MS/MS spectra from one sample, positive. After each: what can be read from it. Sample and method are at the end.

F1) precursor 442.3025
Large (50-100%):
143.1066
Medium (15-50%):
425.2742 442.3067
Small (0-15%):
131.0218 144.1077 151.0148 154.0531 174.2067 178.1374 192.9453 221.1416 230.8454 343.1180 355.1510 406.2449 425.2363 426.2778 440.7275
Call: [M+NH4]+ of C20H40O9; best candidate, uncertain: CCCCCC(=O)OCCOCCOCCOCCOCCOCCOCCO. This scan alone may not settle the call. RT = 4.3 min.
Peaks: m/z 143.1066 C8H15O2+; m/z 221.1416 C13H19NO2+•; m/z 425.2742 C20H41O9+
Candidates for C20H40O9 [M+NH4]+, with the chance of each: CCCCCC(=O)OCCOCCOCCOCCOCCOCCOCCO (64%); not listed (36%)

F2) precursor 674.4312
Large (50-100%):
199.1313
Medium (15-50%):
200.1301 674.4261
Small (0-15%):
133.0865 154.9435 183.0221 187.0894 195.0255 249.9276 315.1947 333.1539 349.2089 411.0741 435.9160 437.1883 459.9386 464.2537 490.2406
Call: Likely formula C31H60O14 ([M+NH4]+, ion C31H64NO14+). This scan alone may not settle the call. RT = 4.3 min.
Peaks: m/z 133.0865 C6H13O3+; m/z 199.1313 C11H19O3+; m/z 315.1947 C20H27O3+; m/z 333.1539 C15H25O8+; m/z 437.1883 C15H33O14+; m/z 674.4261 C31H64NO14+ (precursor)

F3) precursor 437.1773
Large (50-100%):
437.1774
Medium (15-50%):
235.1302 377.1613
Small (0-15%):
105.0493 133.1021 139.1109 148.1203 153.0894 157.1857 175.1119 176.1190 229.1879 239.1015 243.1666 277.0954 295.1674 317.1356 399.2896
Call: Tentative composition C20H30NaO9+. RT = 4.3 min

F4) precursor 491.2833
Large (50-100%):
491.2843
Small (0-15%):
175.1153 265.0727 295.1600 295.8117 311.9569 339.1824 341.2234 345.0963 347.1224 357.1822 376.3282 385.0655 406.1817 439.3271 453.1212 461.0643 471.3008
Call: Tentative composition C22H44NaO10+. This ion alone may not settle the call. RT = 4.3 min

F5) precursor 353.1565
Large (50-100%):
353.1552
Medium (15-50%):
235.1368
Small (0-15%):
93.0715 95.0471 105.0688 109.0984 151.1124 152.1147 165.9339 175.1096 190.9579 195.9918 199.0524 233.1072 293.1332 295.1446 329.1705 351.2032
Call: Tentative composition C16H26NaO7+. RT = 4.3 min

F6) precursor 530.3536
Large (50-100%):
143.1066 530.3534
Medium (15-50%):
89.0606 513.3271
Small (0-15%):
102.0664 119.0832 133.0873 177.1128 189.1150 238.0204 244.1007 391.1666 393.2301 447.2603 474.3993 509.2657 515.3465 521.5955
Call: Tentative composition C24H52NO11+. RT = 4.4 min.
Peaks: m/z 143.1066 C8H15O2+; m/z 177.1128 C8H17O4+; m/z 244.1007 C7H18NO8+; m/z 513.3271 C24H49O11+; m/z 530.3534 C24H52NO11+ (precursor)

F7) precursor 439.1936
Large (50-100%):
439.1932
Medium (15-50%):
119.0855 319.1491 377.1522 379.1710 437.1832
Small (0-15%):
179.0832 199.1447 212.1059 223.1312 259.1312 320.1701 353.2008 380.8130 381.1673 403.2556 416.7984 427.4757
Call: Tentative composition C20H32NaO9+. This scan alone may not settle the call. RT = 4.4 min

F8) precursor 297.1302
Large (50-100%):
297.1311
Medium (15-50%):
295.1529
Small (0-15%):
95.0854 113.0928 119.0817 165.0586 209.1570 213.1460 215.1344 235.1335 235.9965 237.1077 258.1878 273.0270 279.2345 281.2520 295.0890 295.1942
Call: Tentative composition C13H22NaO6+. This scan alone may not settle the call. RT = 4.4 min

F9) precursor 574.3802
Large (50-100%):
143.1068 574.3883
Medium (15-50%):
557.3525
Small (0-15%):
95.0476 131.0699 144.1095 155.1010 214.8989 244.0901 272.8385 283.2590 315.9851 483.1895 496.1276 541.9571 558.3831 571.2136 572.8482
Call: Losses from the precursor: NH3 to 557.3525. Small ions: 143.1068 C8H15O2+. Formula: undetermined. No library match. RT = 4.4 min

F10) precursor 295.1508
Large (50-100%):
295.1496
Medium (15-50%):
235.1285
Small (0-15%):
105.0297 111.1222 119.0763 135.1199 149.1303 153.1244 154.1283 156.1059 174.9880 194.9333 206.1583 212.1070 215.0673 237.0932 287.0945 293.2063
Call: Tentative composition C14H24NaO5+. This scan alone may not settle the call. RT = 4.4 min

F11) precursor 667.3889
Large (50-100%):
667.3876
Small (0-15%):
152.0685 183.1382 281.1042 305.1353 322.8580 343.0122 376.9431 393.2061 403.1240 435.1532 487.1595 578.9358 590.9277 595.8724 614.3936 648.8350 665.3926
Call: Tentative composition C30H60NaO14+. This ion alone may not settle the call. RT = 4.5 min

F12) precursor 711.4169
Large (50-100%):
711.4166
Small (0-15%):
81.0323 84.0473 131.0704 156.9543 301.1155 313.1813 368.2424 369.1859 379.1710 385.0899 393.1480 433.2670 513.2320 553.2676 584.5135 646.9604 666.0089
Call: Tentative composition C32H64NaO15+. This ion alone may not settle the call. RT = 4.5 min

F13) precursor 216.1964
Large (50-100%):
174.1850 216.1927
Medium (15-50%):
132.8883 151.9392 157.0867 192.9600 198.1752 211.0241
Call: Losses from the precursor: C2H2O to 174.1850. Small ions: 174.1850 C10H24NO+. Formula: undetermined. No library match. RT = 4.6 min

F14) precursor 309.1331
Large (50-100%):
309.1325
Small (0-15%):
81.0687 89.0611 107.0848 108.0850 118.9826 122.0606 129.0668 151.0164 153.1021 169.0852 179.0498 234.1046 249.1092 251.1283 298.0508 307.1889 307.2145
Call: Tentative composition C16H21O6+. The call may need more than this one scan. RT = 4.6 min

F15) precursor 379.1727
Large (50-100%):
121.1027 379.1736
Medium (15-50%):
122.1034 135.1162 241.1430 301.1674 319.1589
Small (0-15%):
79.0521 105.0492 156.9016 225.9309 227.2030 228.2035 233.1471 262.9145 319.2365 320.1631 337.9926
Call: Tentative composition C18H28NaO7+. This scan alone may not settle the call. RT = 4.7 min

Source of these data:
Species: Homo sapiens
Acquired on: maXis impact HD
Preparation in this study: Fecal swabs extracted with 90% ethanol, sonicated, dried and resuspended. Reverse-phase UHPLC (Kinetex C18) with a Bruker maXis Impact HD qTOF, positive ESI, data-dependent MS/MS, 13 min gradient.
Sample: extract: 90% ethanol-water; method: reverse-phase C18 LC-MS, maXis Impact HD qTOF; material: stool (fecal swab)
Dataset: American Gut Phase 1 - Metabolomics
Tags: human, stool, fecal, metabolome
Accession: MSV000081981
